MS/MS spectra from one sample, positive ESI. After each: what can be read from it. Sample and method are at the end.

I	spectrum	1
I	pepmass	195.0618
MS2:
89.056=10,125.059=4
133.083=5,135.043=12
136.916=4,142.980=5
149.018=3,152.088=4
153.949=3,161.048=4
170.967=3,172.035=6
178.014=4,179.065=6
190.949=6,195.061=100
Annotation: Best ion formula, uncertain: C8H12NaO4+. This scan alone may not settle the call. Retention 1.9 min.

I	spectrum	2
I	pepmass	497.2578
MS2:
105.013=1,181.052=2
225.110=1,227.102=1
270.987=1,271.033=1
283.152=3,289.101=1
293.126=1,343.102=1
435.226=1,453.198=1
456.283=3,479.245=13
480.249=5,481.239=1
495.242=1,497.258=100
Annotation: Losses from the precursor: H2O to 479.245. Ranked ion formulas (unconfirmed): C21H38N4NaO8+, score 0.18. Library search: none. Retention 2.4 min.

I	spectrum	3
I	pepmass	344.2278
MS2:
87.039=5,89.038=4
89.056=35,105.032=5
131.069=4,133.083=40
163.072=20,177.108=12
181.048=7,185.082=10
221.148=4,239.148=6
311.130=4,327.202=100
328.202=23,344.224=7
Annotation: The ion is C14H34NO8+. This scan alone may not settle the call. Some main peaks are unassigned, so the spectrum may be mixed. Retention 2.3 min.

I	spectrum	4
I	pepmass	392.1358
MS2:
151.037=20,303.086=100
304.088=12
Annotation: Best ion formula, uncertain: C19H22NO8+. Estimated probability 0.77. Retention 2.1 min.
Peak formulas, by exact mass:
- 303.086 C16H15O6+ loss of C3H7NO2
- 151.037 C8H7O3+

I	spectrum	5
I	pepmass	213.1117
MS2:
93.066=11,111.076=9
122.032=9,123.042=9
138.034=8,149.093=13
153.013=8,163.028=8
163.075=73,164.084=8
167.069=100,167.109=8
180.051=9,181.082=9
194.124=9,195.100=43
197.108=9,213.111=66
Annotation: C11H17O4+; most likely C11H16O4 as [M+H]+. No structure assigned. Estimated probability 0.84. Retention 2.3 min.
Peak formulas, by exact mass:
- 213.111 C11H17O4+ precursor
- 195.100 C11H15O3+ loss of H2O
- 167.069 C9H11O3+ loss of C2H6O
- 163.075 C10H11O2+ loss of CH6O2
- 123.042 C7H7O2+ loss of C4H10O2
Structure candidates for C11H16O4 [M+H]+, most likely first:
- 4-(3-hydroxypropyl)-2,6-dimethoxyphenol, COc1cc(CCCO)cc(OC)c1O: 0.31
- 2-(3-hydroxypropyl)-3,4-dimethoxyphenol, COc1ccc(O)c(CCCO)c1OC: 0.05
- 5-(3-Hydroxypropyl)-2,3-dimethoxyphenol, COc1cc(CCCO)cc(O)c1OC: 0.04
- something else: 0.60

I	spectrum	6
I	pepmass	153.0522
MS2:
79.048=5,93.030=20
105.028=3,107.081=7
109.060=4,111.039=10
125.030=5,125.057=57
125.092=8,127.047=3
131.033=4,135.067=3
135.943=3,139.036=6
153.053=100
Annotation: Best ion formula, uncertain: C6H10NaO3+. Estimated probability 0.52. Retention 2.4 min.
Peak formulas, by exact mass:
- 153.053 C6H10NaO3+ precursor
- 139.036 C5H8NaO3+ loss of CH2
- 125.057 C5H10NaO2+ loss of CO
- 93.030 C4H6NaO+ loss of C2H4O2

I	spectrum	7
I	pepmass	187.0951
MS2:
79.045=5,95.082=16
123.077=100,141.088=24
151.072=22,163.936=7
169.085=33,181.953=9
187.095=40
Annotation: The ion is C9H15O4+. This scan alone may not settle the call. Retention 2.4 min.

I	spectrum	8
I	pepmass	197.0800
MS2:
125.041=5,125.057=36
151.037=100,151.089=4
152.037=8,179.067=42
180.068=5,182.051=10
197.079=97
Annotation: C10H13O4+; most likely C10H12O4 as [M+H]+. No structure assigned. This scan alone may not settle the call. Estimated probability 0.89. Retention 2.3 min.
Peak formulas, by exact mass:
- 197.079 C10H13O4+ precursor
- 151.037 C8H7O3+ loss of C2H6O
Structure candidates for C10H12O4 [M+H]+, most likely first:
- beta-Hydroxypropiovanillone, COc1cc(C(=O)CCO)ccc1O: 0.28
- Ethyl vanillate, CCOC(=O)c1ccc(O)c(OC)c1: 0.04
- 2,4'-dihydroxy-3'-methoxypropiophenone, COc1cc(C(=O)C(C)O)ccc1O: 0.03
- something else: 0.65

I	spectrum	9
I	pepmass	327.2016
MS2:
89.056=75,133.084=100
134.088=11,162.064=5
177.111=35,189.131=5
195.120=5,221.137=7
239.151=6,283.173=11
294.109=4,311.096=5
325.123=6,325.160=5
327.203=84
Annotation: [M+H]+ of C14H30O8; best candidate, uncertain: heptaethylene glycol, OCCOCCOCCOCCOCCOCCOCCO. This scan alone may not settle the call. Estimated probability 0.52. Retention 2.3 min.
Peak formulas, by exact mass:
- 327.203 C14H31O8+ precursor
- 283.173 C12H27O7+ loss of C2H4O
- 221.137 C10H21O5+
- 195.120 C8H19O5+
- 177.111 C8H17O4+
- 133.084 C6H13O3+
Structure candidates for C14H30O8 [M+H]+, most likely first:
- heptaethylene glycol, OCCOCCOCCOCCOCCOCCOCCO: 0.52
- something else: 0.48

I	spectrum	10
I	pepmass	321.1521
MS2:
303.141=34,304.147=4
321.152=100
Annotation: Losses from the precursor: H2O to 303.141. Formula: undetermined. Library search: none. Retention 2.1 min.

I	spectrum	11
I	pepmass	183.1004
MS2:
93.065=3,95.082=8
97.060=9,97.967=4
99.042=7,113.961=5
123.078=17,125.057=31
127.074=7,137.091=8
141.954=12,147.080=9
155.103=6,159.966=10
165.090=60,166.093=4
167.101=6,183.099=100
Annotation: Best ion formula, uncertain: C10H15O3+. Estimated probability 0.81. Retention 2.1 min.
Peak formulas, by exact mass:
- 183.099 C10H15O3+ precursor
- 165.090 C10H13O2+ loss of H2O
- 147.080 C10H11O+ loss of 2 H2O
- 127.074 C7H11O2+ loss of C3H4O
- 123.078 C8H11O+ loss of C2H4O2

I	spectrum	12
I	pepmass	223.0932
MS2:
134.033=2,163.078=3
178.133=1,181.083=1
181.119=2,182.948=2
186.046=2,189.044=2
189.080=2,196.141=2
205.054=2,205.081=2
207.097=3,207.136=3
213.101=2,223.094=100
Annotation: The ion is C10H16NaO4+. This scan alone may not settle the call. Retention 2.1 min.

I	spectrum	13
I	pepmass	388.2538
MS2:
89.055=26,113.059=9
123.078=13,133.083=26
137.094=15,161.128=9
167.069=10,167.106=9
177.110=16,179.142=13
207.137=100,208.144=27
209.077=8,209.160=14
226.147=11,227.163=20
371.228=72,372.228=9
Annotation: Best ion formula, uncertain: C16H38NO9+. Another ion of the same compound would help confirm this. Estimated probability 0.82. Retention 2.4 min.
Peak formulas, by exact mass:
- 371.228 C16H35O9+ loss of NH3
- 227.163 C13H23O3+
- 207.137 C13H19O2+
- 179.142 C12H19O+
- 177.110 C8H17O4+
- 167.106 C10H15O2+
- 167.069 C9H11O3+
- 137.094 C9H13O+
- 113.059 C6H9O2+

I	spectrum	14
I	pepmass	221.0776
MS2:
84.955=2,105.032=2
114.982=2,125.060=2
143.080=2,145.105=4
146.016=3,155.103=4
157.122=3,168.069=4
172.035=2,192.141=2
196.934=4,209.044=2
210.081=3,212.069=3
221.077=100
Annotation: The ion is C10H14NaO4+. Another ion of the same compound would help confirm this. Retention 2.3 min.

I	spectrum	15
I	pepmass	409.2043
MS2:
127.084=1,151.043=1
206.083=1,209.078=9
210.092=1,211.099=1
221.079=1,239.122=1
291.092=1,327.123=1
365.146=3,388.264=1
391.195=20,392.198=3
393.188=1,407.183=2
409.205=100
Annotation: Losses from the precursor: H2O to 391.195. Ranked ion formulas (unconfirmed): C17H30N4NaO6+, score 0.16. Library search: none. Retention 2.3 min.

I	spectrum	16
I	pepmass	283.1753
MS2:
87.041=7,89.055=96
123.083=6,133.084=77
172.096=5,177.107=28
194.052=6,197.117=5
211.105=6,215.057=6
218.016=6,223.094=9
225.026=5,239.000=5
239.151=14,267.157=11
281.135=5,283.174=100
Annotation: The ion is C12H27O7+. This scan alone may not settle the call. Some main peaks are unassigned, so the spectrum may be mixed. Retention 2.2 min.

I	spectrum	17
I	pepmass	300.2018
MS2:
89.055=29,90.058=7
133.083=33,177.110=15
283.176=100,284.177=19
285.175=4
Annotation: Best ion formula, uncertain: C12H30NO7+. Another ion of the same compound would help confirm this. Estimated probability 0.86. Retention 2.2 min.
Peak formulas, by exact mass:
- 283.176 C12H27O7+ loss of NH3

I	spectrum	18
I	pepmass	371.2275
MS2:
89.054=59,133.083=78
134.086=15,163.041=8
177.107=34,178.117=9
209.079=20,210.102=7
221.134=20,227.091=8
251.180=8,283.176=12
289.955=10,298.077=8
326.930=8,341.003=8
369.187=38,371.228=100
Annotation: Best ion formula, uncertain: C16H35O9+. This scan alone may not settle the call. Some main peaks are unassigned, so the spectrum may be mixed. Retention 2.4 min.

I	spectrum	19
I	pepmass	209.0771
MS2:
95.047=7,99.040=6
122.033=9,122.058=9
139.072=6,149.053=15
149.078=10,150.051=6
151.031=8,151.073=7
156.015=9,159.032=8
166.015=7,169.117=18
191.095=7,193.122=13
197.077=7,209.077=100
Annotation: Best ion formula, uncertain: C9H14NaO4+. This scan alone may not settle the call. Retention 2.3 min.

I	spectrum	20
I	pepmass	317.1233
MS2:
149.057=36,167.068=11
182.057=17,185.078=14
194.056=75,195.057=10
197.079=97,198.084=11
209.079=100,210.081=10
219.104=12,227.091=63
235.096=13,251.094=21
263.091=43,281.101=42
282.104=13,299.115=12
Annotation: C14H21O8+; most likely C14H20O8 as [M+H]+. No structure assigned. Estimated probability 0.87. Retention 2.3 min.
Peak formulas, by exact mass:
- 281.101 C14H17O6+ loss of 2 H2O
- 263.091 C14H15O5+ loss of 3 H2O
- 235.096 C13H15O4+ loss of CH6O4
- 227.091 C11H15O5+ loss of C3H6O3
- 209.079 C11H13O4+
- 197.079 C10H13O4+
- 185.078 C9H13O4+
- 167.068 C9H11O3+

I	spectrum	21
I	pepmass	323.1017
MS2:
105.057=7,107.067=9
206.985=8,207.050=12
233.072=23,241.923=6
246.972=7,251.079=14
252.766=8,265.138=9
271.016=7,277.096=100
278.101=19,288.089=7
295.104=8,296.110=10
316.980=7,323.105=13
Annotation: Losses from the precursor: CH2O2 to 277.096. Formula: undetermined. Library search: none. Retention 1.9 min.

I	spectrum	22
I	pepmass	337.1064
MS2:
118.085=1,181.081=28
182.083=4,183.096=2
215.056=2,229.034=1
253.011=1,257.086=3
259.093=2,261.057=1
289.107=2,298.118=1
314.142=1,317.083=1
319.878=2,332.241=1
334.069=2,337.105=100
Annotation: Best ion formula, uncertain: C18H18NaO5+. Another ion of the same compound would help confirm this. Retention 1.8 min.

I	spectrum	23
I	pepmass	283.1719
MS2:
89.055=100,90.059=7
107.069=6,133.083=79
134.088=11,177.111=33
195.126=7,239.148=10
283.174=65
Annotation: The ion is C12H27O7+. This scan alone may not settle the call. Some main peaks are unassigned, so the spectrum may be mixed. Retention 2.2 min.

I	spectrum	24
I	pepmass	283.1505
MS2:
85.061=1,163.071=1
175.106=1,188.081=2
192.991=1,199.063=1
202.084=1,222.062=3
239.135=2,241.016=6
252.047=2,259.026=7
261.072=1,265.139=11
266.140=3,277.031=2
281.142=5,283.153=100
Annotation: Best ion formula, uncertain: C15H23O5+. This scan alone may not settle the call. Retention 2.4 min.

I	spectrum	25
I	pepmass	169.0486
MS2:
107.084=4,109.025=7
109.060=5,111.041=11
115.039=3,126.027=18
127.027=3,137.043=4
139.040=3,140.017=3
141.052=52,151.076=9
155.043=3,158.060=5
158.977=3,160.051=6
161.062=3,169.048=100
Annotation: C8H9O4+; most likely C8H8O4 as [M+H]+. No structure assigned. Retention 2.1 min.

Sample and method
Organism or sample type: Homo sapiens
Acquired on: maXis
Clinical group: healthy
Material: skin
Dataset: DrugMetabolism
